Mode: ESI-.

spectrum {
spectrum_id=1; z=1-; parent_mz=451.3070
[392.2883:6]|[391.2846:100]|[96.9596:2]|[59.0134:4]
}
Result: Composition C26H43O6-; not identified further. Retention 1.6 min. Energy setting: 35.

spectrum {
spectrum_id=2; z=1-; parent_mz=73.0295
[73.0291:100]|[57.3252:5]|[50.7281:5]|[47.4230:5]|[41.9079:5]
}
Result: Composition C3H5O2-; not identified further. This scan alone may not settle the call. Retention 1.9 min. Energy setting: 35.

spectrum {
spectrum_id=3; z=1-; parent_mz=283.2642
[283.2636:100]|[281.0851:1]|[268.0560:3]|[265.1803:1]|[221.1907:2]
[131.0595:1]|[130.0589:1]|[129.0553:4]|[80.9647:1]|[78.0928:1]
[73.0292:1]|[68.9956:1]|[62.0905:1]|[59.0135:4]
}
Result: Composition C18H35O2-; not identified further. Retention 1.9 min. Energy setting: 35.

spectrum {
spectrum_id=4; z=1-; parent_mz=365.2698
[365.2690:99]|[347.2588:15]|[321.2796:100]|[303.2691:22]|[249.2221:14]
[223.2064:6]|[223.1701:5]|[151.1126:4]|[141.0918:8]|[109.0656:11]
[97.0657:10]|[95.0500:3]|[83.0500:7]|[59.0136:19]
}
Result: Ion C22H37O4-, likely [M-H]- of C22H38O4; structure open. Retention 1.4 min. Energy setting: 35.

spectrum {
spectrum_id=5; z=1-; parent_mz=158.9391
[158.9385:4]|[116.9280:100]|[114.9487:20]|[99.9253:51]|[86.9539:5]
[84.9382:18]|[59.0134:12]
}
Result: Likely inorganic or metal-containing ion. Retention 1.3 min. Energy setting: 35.

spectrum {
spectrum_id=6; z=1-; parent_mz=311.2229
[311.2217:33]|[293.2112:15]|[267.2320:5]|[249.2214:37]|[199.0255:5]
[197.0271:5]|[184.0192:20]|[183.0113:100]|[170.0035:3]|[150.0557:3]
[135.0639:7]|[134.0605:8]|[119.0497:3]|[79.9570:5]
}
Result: Composition C18H31O4-; not identified further. The spectrum may be mixed. Retention 1.5 min. Energy setting: 35.

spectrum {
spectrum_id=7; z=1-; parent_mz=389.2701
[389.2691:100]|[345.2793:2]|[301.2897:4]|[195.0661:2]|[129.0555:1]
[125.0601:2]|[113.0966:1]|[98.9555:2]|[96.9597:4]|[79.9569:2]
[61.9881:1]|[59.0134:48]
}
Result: Ion formula probably C24H37O4-. Retention 1.6 min. Energy setting: 35.
Annotated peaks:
- 59.0134: C2H3O2-
- 389.2691: C24H37O4- (precursor)

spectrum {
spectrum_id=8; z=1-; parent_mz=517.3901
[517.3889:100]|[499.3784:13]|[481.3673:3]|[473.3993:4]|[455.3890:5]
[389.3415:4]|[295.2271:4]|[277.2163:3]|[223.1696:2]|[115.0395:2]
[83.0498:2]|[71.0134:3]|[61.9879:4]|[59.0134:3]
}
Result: Composition C32H53O5-; not identified further. Retention 1.4 min. Energy setting: 35.
Annotated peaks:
- 59.0134: C2H3O2-
- 71.0134: C3H3O2-
- 83.0498: C5H7O-
- 115.0395: C5H7O3-
- 223.1696: C14H23O2-
- 277.2163: C18H29O2-
- 295.2271: C18H31O3-
- 389.3415: C26H45O2-
- 481.3673: C32H49O3- loss of 2 H2O
- 517.3889: C32H53O5- (precursor)

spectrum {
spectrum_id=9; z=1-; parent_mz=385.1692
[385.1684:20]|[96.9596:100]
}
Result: Ion C19H29O6S-, likely [M-H]- of C19H30O6S; structure open. Class: Steroids and steroid derivatives. This scan alone may not settle the call. Retention 1.6 min. Energy setting: 35.
Ranked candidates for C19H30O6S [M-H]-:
- CC12CCC(OS(=O)(=O)O)CC1=CCC1C2CCC2(C)C(O)C(O)CC12, p=0.09
- CC12CCC3C(CCC4C(O)C(OS(=O)(=O)O)CCC43C)C1CCC2=O, p=0.07
- 11-beta-Hydroxyandrosterone-3-sulfate, CC12CC(O)C3C(CCC4CC(OS(=O)(=O)O)CCC43C)C1CCC2=O, p=0.07
- CC12CCC(O)CC1=CC(O)C1C2CCC2(C)C(OS(=O)(=O)O)CCC12, p=0.03
- other, p=0.74
Annotated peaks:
- 96.9596: HO4S-
- 385.1684: C19H29O6S- (precursor)

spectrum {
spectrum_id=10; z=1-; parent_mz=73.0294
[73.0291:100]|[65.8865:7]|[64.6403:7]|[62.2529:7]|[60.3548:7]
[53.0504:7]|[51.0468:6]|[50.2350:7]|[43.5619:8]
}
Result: Ion formula probably C3H5O2-. Retention 1.7 min. Energy setting: 35.

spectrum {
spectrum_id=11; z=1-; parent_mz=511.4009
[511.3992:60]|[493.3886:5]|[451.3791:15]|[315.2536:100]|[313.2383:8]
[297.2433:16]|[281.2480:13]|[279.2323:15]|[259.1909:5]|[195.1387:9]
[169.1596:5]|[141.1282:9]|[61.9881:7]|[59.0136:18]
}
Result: Ion formula probably C30H55O6-. Retention 1.4 min. Energy setting: 35.

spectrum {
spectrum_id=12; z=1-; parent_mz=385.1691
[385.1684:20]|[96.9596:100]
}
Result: Ion C19H29O6S-, likely [M-H]- of C19H30O6S; structure open. Class: Steroids and steroid derivatives. This scan alone may not settle the call. Retention 1.7 min. Energy setting: 35.
Ranked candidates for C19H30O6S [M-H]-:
- CC12CCC(OS(=O)(=O)O)CC1=CCC1C2CCC2(C)C(O)C(O)CC12, p=0.09
- CC12CCC3C(CCC4C(O)C(OS(=O)(=O)O)CCC43C)C1CCC2=O, p=0.07
- 11-beta-Hydroxyandrosterone-3-sulfate, CC12CC(O)C3C(CCC4CC(OS(=O)(=O)O)CCC43C)C1CCC2=O, p=0.07
- CC12CCC(O)CC1=CC(O)C1C2CCC2(C)C(OS(=O)(=O)O)CCC12, p=0.03
- other, p=0.74
Annotated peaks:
- 96.9596: HO4S-
- 385.1684: C19H29O6S- (precursor)

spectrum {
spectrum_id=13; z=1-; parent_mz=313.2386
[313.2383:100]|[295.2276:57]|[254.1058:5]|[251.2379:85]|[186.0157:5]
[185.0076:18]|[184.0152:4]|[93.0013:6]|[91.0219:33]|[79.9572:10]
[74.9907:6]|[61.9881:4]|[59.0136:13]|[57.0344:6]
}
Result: Ion C18H33O4-, likely [M-H]- of C18H34O4; structure open. Retention 1.4 min. Energy setting: 35.

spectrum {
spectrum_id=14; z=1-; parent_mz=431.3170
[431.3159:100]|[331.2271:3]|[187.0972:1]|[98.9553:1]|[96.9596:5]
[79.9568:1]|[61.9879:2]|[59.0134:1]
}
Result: Ion formula probably C27H43O4-. This scan alone may not settle the call. Retention 1.4 min. Energy setting: 35.

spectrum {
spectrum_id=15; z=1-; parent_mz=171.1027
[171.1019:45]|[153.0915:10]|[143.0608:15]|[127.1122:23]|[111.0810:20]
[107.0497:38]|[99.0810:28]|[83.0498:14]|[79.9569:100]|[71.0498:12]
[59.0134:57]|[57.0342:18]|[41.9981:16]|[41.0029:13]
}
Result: Composition C9H15O3-; not identified further. Possibly formed in the source. Retention 1.4 min. Energy setting: 35.
Annotated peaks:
- 41.0029: C2HO-
- 57.0342: C3H5O-
- 59.0134: C2H3O2-
- 71.0498: C4H7O-
- 83.0498: C5H7O- loss of C4H8O2
- 99.0810: C6H11O- loss of C3H4O2
- 107.0497: C7H7O- loss of C2H8O2
- 111.0810: C7H11O- loss of C2H4O2
- 127.1122: C8H15O- loss of CO2
- 153.0915: C9H13O2- loss of H2O
- 171.1019: C9H15O3- (precursor)

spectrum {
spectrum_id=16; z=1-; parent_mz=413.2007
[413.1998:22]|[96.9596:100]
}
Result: Ion C21H33O6S-, likely [M-H]- of C21H34O6S; structure open. Class: Steroids and steroid derivatives. This scan alone may not settle the call. Retention 1.3 min. Energy setting: 35.
Ranked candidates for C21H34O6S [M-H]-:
- CC(O)C1(O)CCC2C3CC=C4CC(OS(=O)(=O)O)CCC4(C)C3CCC21C, p=0.09
- N-Palmitoyl Arginine, CC12CCC3C(CCC4CCCCC43C)C1CCC2=CC(O)(O)OS(=O)(=O)O, p=0.07
- other, p=0.84
Annotated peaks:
- 96.9596: HO4S-
- 413.1998: C21H33O6S- (precursor)

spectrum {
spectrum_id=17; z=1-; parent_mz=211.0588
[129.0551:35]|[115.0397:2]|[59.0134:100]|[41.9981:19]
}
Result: Ion formula probably C8H12NaO5-. This ion alone may not settle the call. Retention 2.0 min. Energy setting: 35.
Annotated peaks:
- 59.0134: C2H3O2-
- 129.0551: C6H9O3- loss of C2H3NaO2

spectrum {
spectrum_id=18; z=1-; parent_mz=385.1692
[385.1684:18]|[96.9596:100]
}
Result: Ion C19H29O6S-, likely [M-H]- of C19H30O6S; structure open. Class: Steroids and steroid derivatives. This scan alone may not settle the call. Retention 1.5 min. Energy setting: 35.
Ranked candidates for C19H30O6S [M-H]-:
- CC12CCC(OS(=O)(=O)O)CC1=CCC1C2CCC2(C)C(O)C(O)CC12, p=0.09
- CC12CCC3C(CCC4C(O)C(OS(=O)(=O)O)CCC43C)C1CCC2=O, p=0.07
- 11-beta-Hydroxyandrosterone-3-sulfate, CC12CC(O)C3C(CCC4CC(OS(=O)(=O)O)CCC43C)C1CCC2=O, p=0.07
- CC12CCC(O)CC1=CC(O)C1C2CCC2(C)C(OS(=O)(=O)O)CCC12, p=0.03
- other, p=0.74
Annotated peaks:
- 96.9596: HO4S-
- 385.1684: C19H29O6S- (precursor)

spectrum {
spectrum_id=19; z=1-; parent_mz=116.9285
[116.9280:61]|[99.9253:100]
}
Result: Likely inorganic or metal-containing ion. This scan alone may not settle the call. Retention 1.9 min. Energy setting: 35.

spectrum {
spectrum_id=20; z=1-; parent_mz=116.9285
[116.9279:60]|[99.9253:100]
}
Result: Likely inorganic or metal-containing ion. This scan alone may not settle the call. Retention 1.8 min. Energy setting: 35.

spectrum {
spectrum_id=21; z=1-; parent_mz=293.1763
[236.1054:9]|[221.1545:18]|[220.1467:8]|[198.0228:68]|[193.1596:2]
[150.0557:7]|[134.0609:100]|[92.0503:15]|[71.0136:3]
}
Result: Ion C17H25O4-, likely [M-H]- of C17H26O4; structure open. Much of the strong signal is not assigned to this ion. Retention 1.4 min. Energy setting: 35.

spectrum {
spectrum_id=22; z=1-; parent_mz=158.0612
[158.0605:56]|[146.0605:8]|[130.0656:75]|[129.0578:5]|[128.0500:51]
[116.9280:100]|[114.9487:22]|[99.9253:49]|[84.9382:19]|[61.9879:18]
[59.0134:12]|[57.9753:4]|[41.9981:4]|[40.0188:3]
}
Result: Composition C10H8NO-; not identified further. Much of the strong signal is not assigned to this ion. Retention 1.8 min. Energy setting: 35.

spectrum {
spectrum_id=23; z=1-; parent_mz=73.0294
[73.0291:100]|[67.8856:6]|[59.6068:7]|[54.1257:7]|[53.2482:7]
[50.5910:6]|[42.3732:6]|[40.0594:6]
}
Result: Composition C3H5O2-; not identified further. This scan alone may not settle the call. Retention 1.8 min. Energy setting: 35.

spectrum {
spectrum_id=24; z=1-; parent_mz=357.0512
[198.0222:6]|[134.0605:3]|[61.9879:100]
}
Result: Ion formula probably C12H13N4O7S-. Retention 1.3 min. Energy setting: 35.
Annotated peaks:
- 198.0222: C8H8NO3S-

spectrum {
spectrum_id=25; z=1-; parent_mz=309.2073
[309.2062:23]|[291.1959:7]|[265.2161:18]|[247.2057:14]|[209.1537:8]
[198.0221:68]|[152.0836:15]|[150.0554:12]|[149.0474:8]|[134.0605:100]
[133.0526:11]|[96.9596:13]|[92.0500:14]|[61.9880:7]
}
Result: Ion C18H29O4-, likely [M-H]- of C18H30O4; structure open. Much of the strong signal is not assigned to this ion. Retention 1.5 min. Energy setting: 35.

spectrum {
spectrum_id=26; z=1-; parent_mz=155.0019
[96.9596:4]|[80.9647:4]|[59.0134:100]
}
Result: Composition C3H7O5S-; not identified further. This scan alone may not settle the call. Retention 1.8 min. Energy setting: 35.
Annotated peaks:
- 59.0134: C2H3O2- loss of CH4O3S
- 96.9596: HO4S- loss of C3H6O

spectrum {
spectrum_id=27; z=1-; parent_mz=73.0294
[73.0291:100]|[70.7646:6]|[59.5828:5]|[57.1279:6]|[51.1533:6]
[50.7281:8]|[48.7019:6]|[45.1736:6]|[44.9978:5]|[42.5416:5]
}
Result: Composition C3H5O2-; not identified further. This scan alone may not settle the call. Retention 1.6 min. Energy setting: 35.

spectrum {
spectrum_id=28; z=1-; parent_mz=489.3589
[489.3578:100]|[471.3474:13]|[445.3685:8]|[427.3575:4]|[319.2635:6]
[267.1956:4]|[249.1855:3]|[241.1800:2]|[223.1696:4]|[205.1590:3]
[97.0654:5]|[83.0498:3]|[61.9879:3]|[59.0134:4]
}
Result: Composition C30H49O5-; not identified further. Retention 1.4 min. Energy setting: 35.
Annotated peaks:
- 59.0134: C2H3O2-
- 83.0498: C5H7O-
- 97.0654: C6H9O-
- 205.1590: C14H21O-
- 223.1696: C14H23O2-
- 241.1800: C14H25O3-
- 249.1855: C16H25O2-
- 267.1956: C16H27O3-
- 319.2635: C21H35O2-
- 489.3578: C30H49O5- (precursor)

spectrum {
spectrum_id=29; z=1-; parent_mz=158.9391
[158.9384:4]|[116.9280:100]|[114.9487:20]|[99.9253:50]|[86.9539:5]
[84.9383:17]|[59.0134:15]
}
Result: Likely inorganic or metal-containing ion. Retention 1.9 min. Energy setting: 35.

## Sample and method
Organism or sample type: Homo sapiens
MS platform: Thermo Orbitrap Fusion Lumos Tribrid
Study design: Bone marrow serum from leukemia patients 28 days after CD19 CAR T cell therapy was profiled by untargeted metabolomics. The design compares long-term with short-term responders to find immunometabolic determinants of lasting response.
Run details: treatment: CD19 CAR T cell therapy; method: HILIC negative; time: day 28 after CAR T infusion; material: bone marrow serum; clinical group: leukemia, short-term responder to CD19 CAR T therapy
Study: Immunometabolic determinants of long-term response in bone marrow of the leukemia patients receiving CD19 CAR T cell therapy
